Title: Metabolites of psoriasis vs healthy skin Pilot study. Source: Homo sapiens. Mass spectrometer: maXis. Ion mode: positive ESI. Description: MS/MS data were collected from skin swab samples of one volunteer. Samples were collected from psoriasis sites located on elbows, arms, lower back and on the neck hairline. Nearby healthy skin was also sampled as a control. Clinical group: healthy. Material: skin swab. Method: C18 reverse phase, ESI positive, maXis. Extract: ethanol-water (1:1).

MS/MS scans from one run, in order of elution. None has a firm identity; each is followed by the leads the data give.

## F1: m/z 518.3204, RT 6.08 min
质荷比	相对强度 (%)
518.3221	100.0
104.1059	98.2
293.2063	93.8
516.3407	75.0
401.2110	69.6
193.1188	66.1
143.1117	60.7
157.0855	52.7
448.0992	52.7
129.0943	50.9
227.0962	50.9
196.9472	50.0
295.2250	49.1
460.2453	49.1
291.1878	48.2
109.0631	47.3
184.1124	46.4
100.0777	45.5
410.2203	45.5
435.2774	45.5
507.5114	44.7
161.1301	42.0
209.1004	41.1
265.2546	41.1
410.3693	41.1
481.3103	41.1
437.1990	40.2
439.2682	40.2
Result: Ion formula probably C24H50NNaO7P+. Another ion of the same compound would help confirm this.

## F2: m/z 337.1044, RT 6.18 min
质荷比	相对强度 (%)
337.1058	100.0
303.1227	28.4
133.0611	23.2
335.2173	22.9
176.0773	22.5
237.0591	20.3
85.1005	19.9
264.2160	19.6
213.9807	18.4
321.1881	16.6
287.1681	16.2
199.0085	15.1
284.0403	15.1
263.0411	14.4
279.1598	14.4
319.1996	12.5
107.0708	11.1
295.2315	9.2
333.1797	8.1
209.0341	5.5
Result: By mass alone: 107.0708 C4H11O3+, 85.1005 C6H13+.

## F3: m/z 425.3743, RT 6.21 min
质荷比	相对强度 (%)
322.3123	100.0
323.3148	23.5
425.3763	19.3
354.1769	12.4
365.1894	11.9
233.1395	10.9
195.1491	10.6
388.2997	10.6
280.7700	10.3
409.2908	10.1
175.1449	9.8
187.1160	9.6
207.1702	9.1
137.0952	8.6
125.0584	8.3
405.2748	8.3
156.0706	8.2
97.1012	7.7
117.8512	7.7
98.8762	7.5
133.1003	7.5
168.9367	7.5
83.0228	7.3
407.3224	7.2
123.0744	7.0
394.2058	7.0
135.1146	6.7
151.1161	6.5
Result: Ion formula probably C25H49N2O3+.

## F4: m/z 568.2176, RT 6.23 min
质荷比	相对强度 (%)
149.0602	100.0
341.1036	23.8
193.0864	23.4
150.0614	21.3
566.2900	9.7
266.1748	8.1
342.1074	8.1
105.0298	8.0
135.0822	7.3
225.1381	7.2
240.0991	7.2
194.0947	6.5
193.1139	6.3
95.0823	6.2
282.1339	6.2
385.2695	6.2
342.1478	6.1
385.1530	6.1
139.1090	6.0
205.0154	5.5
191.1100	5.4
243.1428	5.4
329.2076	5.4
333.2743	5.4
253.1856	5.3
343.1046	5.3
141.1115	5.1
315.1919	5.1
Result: The ion is C30H34NO10+. A better scan would help confirm this.
Fragment ions: 342.1478 = C23H20NO2+; 341.1036 = C22H15NO3+•; 282.1339 = C14H20NO5+; 266.1748 = C15H24NO3+; 193.0864 = C11H13O3+; 149.0602 = C9H9O2+

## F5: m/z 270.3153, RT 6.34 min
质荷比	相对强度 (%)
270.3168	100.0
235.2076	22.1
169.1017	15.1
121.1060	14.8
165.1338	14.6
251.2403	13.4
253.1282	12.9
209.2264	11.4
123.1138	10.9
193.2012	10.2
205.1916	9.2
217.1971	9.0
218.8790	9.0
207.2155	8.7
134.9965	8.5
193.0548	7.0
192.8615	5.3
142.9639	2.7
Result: Ion formula probably C18H40N+. A better scan would help confirm this.

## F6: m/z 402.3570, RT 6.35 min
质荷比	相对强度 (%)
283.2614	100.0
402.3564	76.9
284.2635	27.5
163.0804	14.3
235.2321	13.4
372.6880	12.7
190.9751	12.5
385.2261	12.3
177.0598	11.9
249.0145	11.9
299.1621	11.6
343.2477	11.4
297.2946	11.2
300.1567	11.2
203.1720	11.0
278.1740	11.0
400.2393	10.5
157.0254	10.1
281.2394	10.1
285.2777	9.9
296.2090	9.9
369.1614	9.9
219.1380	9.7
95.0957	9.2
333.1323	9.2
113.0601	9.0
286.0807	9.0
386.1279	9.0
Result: Ion formula probably C23H48NO4+. A better scan would help confirm this. Some main peaks are unassigned, so the spectrum may be mixed.

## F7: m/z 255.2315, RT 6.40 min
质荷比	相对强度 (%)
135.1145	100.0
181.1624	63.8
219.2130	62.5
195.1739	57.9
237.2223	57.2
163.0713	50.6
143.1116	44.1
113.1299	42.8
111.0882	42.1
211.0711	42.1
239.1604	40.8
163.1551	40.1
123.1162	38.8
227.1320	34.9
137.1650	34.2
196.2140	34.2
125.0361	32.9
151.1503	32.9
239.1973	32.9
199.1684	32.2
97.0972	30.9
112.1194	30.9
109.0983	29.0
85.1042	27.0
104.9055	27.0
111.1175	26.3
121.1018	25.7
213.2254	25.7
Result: Ion formula probably C16H31O2+. Some main peaks are unassigned, so the spectrum may be mixed.

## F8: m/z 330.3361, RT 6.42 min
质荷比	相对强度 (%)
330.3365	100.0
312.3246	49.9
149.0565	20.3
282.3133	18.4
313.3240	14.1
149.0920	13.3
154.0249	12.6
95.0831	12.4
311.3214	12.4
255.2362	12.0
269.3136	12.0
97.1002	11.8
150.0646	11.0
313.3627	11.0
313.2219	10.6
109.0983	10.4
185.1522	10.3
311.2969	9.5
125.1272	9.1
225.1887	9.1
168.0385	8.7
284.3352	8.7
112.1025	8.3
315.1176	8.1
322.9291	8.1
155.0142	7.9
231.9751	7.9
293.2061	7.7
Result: The ion is C20H44NO2+. A better scan would help confirm this.

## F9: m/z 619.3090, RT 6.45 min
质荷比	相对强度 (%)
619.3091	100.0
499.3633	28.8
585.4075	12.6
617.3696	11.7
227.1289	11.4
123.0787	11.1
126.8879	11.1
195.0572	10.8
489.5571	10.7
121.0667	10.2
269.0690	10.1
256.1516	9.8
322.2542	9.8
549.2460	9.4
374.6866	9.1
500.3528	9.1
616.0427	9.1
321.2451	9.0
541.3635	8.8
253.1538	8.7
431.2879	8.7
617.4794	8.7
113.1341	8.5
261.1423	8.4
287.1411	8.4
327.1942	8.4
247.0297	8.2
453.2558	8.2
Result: No annotation.

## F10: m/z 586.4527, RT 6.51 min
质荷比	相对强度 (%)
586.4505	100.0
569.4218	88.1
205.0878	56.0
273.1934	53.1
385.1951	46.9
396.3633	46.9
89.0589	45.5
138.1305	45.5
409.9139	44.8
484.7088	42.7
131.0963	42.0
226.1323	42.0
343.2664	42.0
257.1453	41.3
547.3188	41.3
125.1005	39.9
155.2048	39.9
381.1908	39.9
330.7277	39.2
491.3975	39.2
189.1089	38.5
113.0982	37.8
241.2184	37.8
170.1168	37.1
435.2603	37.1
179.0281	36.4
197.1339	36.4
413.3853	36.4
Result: Ion formula probably C29H64NO10+. A better scan would help confirm this. Some main peaks are unassigned, so the spectrum may be mixed.

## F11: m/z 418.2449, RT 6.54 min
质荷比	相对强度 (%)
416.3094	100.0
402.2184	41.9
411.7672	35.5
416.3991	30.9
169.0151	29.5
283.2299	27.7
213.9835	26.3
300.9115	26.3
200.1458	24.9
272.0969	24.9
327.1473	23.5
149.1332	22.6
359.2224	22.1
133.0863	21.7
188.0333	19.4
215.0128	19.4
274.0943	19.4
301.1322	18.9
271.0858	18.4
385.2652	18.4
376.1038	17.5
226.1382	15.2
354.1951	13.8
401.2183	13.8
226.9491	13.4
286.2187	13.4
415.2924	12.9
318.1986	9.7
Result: Precursor loses NH3 to 401.2183. By mass alone: 133.0863 C6H13O3+.

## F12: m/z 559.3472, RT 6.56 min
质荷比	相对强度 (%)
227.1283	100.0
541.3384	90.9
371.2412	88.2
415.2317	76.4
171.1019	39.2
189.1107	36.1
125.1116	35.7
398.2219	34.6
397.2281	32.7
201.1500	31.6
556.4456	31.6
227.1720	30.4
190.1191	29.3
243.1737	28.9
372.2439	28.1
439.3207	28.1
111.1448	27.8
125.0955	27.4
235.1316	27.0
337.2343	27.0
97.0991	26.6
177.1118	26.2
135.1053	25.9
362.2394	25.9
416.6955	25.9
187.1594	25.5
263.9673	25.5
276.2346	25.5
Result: By mass alone: 171.1019 C9H15O3+.

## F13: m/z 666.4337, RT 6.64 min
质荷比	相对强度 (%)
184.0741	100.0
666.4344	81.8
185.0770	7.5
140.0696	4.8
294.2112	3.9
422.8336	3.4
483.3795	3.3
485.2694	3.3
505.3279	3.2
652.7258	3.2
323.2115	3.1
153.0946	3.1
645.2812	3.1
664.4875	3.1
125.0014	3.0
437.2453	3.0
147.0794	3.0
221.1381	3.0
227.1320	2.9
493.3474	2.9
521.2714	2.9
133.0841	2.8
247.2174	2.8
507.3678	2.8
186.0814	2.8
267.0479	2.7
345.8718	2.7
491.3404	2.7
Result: A weak lead: PC 25:1;O2, C33H64NO10P, [M+H]+.
Fragment ions: 666.4344 = precursor; 184.0741 = C5H15NO4P+; 140.0696 = C7H10NO2+

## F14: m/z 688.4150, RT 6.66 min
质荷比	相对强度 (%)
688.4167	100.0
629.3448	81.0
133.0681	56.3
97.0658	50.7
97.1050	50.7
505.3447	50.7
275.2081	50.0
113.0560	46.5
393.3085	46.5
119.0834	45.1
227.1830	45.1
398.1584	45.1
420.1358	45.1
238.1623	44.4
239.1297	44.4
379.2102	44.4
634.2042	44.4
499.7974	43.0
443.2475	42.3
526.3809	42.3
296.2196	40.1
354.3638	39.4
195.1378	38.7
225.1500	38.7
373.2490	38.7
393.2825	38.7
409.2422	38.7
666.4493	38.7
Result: Ion formula probably C33H64NNaO10P+. Another ion of the same compound would help confirm this.

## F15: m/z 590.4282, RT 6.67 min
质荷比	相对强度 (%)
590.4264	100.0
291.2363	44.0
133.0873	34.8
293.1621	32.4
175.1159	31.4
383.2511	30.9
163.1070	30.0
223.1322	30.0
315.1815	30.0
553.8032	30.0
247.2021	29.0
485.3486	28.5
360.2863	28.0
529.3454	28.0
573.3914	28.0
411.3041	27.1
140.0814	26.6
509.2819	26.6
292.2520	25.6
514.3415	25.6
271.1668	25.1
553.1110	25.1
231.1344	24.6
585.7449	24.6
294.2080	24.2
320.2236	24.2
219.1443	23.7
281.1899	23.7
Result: Ion formula probably C31H60NO9+. A better scan would help confirm this.

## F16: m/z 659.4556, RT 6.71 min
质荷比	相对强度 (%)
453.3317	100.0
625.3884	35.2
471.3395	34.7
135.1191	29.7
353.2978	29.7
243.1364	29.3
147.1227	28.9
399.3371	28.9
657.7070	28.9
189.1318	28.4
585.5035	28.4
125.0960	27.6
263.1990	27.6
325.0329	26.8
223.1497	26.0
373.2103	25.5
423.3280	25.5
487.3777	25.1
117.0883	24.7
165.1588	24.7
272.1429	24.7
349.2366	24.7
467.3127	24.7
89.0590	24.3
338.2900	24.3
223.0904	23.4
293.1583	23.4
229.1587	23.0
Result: By mass alone: 125.0960 C8H13O+, 89.0590 C4H9O2+.

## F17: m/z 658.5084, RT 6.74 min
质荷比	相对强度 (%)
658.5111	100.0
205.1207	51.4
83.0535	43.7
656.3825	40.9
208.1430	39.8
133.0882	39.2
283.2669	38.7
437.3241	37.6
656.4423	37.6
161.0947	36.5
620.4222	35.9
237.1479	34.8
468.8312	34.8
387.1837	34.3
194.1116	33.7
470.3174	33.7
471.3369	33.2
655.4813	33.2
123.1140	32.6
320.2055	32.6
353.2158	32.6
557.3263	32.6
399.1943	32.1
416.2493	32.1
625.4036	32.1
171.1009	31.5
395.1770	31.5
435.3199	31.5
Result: Ion formula probably C33H72NO11+. A better scan would help confirm this. Some main peaks are unassigned, so the spectrum may be mixed.

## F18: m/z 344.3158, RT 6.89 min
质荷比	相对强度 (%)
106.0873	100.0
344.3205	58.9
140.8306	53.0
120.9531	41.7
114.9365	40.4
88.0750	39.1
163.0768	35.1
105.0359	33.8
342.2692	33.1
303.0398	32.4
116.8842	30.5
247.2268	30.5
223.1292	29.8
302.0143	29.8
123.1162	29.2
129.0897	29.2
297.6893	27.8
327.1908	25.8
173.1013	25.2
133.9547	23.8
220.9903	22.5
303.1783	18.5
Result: By mass alone: 123.1162 C9H15+, 88.0750 C4H10NO+.

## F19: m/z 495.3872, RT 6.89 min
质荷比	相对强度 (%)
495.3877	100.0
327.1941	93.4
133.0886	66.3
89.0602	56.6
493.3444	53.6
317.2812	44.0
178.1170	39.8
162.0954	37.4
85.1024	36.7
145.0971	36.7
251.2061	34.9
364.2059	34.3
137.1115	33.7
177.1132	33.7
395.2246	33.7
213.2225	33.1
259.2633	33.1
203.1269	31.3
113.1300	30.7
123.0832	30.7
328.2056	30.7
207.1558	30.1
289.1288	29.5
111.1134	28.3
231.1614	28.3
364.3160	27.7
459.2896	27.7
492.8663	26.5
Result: By mass alone: 145.0971 C6H13N2O2+, 89.0602 C4H9O2+.
